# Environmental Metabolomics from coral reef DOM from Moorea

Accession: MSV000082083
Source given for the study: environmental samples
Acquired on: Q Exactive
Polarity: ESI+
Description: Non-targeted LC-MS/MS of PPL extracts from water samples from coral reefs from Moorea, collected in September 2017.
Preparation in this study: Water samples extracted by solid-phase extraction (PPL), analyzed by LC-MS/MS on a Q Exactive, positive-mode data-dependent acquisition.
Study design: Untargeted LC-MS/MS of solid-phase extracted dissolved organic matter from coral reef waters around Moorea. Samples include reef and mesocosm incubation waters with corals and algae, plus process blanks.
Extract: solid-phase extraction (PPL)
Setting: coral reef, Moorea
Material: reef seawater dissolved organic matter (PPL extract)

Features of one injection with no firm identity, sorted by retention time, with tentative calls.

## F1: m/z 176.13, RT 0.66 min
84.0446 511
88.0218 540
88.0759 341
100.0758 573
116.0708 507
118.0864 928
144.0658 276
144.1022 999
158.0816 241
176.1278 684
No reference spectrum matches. No confident formula. Low-mass fragments fit 144.1022 C7H14NO2+, 118.0864 C5H12NO2+, 116.0708 C5H10NO2+, 100.0758 C5H10NO+, 88.0759 C4H10NO+.

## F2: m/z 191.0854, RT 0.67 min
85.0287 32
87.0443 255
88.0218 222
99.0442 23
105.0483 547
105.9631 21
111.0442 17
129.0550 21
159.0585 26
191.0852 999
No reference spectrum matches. No confident formula. Low-mass fragments fit 87.0443 C4H7O2+, 85.0287 C4H5O2+.

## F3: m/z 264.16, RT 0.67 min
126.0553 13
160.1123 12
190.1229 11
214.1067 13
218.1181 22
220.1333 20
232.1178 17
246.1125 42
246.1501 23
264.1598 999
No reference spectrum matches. No confident formula. Low-mass fragments fit 160.1123 C11H14N+, 126.0553 C6H8NO2+.
